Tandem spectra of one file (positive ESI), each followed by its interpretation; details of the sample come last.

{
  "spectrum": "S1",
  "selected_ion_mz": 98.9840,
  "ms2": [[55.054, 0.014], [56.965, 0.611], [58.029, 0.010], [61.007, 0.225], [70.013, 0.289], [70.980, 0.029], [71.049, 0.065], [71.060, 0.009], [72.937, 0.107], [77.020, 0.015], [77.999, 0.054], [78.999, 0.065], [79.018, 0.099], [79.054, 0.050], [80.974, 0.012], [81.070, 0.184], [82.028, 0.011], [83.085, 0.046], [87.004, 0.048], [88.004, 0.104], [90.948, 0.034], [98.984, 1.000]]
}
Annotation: No confident formula. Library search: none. Retention 1.9 min.

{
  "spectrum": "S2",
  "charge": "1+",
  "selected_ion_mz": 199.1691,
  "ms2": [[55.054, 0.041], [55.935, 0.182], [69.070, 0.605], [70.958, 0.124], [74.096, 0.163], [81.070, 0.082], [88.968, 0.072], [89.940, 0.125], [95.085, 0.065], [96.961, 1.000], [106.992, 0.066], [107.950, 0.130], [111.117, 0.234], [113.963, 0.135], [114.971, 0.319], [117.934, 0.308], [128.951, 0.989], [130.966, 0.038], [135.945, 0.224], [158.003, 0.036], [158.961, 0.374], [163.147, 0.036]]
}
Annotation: Ion formula probably C12H23O2+. Much of the strong signal is not assigned to this ion. Retention 1.9 min.

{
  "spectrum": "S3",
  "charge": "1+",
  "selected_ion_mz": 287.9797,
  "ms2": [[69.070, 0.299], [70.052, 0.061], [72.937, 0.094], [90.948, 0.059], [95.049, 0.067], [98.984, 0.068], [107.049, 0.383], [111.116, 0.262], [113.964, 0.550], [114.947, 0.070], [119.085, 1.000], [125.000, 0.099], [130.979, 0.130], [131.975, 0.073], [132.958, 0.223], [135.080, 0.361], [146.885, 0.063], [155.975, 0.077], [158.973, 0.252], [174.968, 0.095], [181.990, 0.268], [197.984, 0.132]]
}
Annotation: Reads as inorganic or metal-containing ion. This scan alone may not settle the call. Retention 1.9 min.

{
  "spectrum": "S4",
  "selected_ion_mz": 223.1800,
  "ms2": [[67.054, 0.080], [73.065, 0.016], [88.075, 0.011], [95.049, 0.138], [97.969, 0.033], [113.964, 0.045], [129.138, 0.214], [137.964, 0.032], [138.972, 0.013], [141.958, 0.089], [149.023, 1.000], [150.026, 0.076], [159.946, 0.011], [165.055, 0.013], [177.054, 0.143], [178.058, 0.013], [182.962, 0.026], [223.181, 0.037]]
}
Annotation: Ion formula C13H23N2O+; adduct and structure open. This scan alone may not settle the call. Much of the strong signal is not assigned to this ion. Retention 1.9 min.

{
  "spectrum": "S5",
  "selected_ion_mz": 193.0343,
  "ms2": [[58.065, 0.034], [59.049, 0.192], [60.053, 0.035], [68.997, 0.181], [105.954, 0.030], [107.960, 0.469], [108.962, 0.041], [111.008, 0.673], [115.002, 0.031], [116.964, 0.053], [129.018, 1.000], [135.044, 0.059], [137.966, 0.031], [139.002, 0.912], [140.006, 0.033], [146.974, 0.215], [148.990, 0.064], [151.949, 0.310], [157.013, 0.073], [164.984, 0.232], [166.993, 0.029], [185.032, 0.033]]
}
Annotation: [M+H]+ of C6H8O7; a weak lead is Citric acid, O=C(O)CC(O)(CC(=O)O)C(=O)O or something close to it. Retention 1.9 min.
Fragment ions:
59.049 C3H7O+
68.997 C3HO2+
111.008 C5H3O3+ (loss of CH6O4)
129.018 C5H5O4+ (loss of CH2O2 + H2O)
157.013 C6H5O5+ (loss of 2 H2O)
Structure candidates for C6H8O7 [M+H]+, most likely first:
39% Citric acid, O=C(O)CC(O)(CC(=O)O)C(=O)O
8% 2-(dioxiran-3-ylmethyl)-2-hydroxybutanedioic acid, O=C(O)CC(O)(CC1OO1)C(=O)O
5% 2-[(3R)-3,5,5-trihydroxy-2-oxooxolan-3-yl]acetic acid, O=C(O)CC1(O)CC(O)(O)OC1=O
4% 2-(1-hydroperoxyethenyl)-2-hydroxybutanedioic acid, C=C(OO)C(O)(CC(=O)O)C(=O)O
44% none of these

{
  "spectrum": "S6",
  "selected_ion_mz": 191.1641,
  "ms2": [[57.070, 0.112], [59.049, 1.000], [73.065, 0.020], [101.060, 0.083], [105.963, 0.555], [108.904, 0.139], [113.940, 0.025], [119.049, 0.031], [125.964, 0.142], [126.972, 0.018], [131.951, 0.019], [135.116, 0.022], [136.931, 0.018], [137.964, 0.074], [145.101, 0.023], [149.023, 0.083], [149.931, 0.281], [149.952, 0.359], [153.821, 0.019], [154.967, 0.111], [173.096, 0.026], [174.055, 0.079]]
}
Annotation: Likely formula C10H22O3 ([M+H]+, ion C10H23O3+). Much of the strong signal is not assigned to this ion. Retention 1.9 min.

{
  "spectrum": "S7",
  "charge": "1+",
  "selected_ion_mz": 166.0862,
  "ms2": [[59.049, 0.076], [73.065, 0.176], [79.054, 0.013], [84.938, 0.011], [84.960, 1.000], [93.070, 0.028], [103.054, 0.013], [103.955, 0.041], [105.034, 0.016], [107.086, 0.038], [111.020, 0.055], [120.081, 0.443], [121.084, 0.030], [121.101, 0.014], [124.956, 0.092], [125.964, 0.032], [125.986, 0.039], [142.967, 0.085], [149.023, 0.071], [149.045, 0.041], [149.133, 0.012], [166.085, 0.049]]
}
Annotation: [M+H]+ of C9H11NO2, probably Phenylalanine, NC(Cc1ccccc1)C(=O)O. Much of the strong signal is not assigned to this ion. Retention 2.0 min.

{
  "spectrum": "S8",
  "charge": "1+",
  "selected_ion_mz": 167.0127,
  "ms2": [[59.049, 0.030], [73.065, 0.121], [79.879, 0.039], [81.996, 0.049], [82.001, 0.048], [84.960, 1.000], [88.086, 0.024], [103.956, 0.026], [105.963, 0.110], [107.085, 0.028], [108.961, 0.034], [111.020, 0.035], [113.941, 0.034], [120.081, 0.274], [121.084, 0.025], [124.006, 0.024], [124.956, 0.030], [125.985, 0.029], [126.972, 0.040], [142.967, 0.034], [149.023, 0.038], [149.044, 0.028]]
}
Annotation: No confident formula. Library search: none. Retention 2.0 min.

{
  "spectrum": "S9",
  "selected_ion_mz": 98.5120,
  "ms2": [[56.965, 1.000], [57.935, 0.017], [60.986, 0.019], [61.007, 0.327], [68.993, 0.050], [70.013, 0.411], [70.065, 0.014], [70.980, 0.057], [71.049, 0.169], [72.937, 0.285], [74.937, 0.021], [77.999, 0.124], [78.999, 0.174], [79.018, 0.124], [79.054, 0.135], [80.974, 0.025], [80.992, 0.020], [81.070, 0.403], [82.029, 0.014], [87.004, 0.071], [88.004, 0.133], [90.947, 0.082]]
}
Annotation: No confident formula. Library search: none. Retention 2.0 min.

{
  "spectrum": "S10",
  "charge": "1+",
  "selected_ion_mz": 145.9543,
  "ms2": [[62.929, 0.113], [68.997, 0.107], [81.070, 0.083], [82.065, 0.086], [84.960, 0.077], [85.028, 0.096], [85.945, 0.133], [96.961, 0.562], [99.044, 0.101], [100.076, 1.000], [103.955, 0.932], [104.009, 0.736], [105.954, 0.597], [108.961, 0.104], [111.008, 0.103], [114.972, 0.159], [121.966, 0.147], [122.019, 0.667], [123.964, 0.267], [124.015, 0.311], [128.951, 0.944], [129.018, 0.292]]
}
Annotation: Reads as inorganic or metal-containing ion. Retention 2.0 min.

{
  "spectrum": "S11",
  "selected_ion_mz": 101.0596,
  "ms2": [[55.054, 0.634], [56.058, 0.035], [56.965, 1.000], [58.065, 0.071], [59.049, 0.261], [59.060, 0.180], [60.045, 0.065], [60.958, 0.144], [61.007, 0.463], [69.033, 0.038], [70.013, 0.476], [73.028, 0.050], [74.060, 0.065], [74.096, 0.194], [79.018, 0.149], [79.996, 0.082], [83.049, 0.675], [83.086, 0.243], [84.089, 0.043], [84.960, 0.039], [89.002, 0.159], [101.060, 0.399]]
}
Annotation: Ion formula C5H9O2+; adduct and structure open. May be an in-source fragment. Retention 2.0 min.

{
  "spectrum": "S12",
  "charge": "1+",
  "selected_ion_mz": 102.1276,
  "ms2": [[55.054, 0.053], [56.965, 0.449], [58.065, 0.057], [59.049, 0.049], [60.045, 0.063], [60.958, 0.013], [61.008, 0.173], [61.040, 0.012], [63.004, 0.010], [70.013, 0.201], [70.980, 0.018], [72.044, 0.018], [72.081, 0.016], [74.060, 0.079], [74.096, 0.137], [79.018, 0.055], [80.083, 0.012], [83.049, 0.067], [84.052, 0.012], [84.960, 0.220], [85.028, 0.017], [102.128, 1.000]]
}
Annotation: Ion formula C6H16N+; adduct and structure open. Retention 2.0 min.

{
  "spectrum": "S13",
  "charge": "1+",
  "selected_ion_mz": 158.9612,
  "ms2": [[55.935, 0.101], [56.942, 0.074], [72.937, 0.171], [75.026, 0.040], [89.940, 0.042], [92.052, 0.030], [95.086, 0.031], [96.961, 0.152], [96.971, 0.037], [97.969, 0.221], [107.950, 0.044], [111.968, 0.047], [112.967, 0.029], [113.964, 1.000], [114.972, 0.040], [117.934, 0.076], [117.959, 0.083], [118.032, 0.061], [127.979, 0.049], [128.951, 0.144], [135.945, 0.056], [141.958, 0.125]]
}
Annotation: Reads as inorganic or metal-containing ion. Retention 2.0 min.

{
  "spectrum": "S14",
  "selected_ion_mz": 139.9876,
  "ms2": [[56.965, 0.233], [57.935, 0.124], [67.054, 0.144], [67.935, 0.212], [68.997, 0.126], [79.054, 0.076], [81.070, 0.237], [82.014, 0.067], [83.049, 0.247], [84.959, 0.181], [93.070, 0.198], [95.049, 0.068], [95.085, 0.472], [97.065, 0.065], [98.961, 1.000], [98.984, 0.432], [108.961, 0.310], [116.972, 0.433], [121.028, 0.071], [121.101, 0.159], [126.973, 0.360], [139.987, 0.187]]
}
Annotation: Reads as inorganic or metal-containing ion. This scan alone may not settle the call. Retention 2.0 min.

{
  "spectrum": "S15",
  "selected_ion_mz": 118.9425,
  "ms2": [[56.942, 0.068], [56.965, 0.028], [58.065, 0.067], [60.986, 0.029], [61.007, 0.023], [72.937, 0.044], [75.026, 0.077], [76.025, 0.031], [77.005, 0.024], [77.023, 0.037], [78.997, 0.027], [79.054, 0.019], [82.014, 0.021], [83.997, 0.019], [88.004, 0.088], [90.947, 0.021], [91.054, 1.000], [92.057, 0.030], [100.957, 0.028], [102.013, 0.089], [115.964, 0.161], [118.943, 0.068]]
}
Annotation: No confident formula. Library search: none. Retention 2.0 min.

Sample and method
Organisms in the study include: Aspergillaceae sp., Meruliaceae sp.
Mass spectrometer: Q Exactive Plus
Preparation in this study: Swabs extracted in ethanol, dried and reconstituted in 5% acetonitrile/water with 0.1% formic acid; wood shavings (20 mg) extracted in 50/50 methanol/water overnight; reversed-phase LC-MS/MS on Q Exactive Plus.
This injection: extract: ethanol swab extract; material: surface swab of wetted wood coupon (microbial growth); method: reverse phase LC-MS/MS, Q Exactive Plus
Data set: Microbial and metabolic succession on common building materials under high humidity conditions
